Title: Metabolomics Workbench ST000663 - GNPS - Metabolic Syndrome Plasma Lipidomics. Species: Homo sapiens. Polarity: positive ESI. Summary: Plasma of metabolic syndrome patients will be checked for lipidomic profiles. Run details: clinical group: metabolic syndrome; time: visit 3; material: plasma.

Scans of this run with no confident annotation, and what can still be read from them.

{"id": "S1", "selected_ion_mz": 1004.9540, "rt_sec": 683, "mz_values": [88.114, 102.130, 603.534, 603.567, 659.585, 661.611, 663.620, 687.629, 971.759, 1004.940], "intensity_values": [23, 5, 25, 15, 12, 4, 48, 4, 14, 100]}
Tentative composition C64H126NO6+.

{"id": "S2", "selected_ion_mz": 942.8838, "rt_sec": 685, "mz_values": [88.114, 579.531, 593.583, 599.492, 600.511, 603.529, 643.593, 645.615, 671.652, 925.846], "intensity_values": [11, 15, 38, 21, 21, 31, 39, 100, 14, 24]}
Tentative composition C61H116NO5+. Likely class: Glycerolipids. Estimated probability 0.76.

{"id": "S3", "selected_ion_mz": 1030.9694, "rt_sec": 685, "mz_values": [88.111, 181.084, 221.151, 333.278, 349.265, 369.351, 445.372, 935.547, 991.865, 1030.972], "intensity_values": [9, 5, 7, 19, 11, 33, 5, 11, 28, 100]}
Main product ions: 369.351 C27H45+, 333.278 C22H37O2+. Tentative composition C66H128NO6+.

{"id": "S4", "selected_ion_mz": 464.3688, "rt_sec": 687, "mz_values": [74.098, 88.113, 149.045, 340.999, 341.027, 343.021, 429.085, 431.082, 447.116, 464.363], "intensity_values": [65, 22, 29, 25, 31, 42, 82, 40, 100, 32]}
Tentative composition C28H50NO4+. This scan alone may not settle the call. Some main peaks are unassigned, so the spectrum may be mixed.

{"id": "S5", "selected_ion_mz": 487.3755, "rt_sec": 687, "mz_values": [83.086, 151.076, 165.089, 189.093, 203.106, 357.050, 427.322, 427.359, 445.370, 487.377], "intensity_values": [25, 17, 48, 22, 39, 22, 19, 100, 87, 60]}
The ion is C31H51O4+. Likely class: Prenol lipids. This scan alone may not settle the call. Estimated probability 0.96.

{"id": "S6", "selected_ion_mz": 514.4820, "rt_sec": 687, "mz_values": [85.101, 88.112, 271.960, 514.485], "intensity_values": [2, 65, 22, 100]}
Tentative composition C31H64NO4+. Estimated probability 0.53.

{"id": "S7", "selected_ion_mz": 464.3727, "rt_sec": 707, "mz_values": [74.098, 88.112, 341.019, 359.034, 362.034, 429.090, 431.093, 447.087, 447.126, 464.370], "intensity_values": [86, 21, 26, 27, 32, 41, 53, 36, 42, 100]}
By mass alone: 88.112 C5H14N+, 74.098 C4H12N+. Formula: undetermined. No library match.

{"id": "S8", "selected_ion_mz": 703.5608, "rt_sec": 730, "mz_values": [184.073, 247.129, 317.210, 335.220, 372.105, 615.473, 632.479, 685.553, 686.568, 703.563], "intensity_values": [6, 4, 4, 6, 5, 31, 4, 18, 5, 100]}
Neutral losses: H2O to 685.553. Formula candidates: C42H75N2O6+ 0.21. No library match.

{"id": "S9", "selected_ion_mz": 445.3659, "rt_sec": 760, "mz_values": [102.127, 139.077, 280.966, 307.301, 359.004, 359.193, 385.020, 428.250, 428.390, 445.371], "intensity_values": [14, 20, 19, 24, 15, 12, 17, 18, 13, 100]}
Tentative composition C29H49O3+. This spectrum alone may not be enough to confirm it.

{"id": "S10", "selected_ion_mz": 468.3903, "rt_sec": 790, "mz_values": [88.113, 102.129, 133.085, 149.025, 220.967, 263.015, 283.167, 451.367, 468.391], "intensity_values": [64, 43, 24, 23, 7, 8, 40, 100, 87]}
Neutral losses: NH3 to 451.367. By mass alone: 102.129 C6H16N+, 88.113 C5H14N+. Formula candidates: C30H50N3O+ 0.59. Top candidate: [M+H]+ of C30H49N3O. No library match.

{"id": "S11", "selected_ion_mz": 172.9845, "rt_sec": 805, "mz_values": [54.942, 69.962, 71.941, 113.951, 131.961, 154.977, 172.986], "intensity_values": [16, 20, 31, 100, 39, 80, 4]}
Likely inorganic or metal-containing ion. Estimated probability 0.80.

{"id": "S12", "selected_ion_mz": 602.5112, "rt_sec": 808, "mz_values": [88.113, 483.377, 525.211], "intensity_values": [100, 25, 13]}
Tentative composition C38H68NO4+. Estimated probability 0.59.

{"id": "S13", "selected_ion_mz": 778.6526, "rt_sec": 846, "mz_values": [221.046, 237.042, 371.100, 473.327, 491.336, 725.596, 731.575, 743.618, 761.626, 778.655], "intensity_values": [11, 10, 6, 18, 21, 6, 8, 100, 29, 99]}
Neutral losses: NH3 to 761.626, H2O + NH3 to 743.618. Formula: undetermined. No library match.

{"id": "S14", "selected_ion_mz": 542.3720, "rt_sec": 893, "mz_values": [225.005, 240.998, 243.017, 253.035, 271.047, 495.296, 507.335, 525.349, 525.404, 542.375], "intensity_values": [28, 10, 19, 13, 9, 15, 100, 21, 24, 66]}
Neutral losses: NH3 to 525.349, H2O + NH3 to 507.335. Formula: undetermined. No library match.

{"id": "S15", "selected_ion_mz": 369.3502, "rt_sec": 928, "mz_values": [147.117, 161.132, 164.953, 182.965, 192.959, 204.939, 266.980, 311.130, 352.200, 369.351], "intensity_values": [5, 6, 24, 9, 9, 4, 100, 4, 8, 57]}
By mass alone: 161.132 C12H17+, 147.117 C11H15+. Formula: undetermined. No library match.
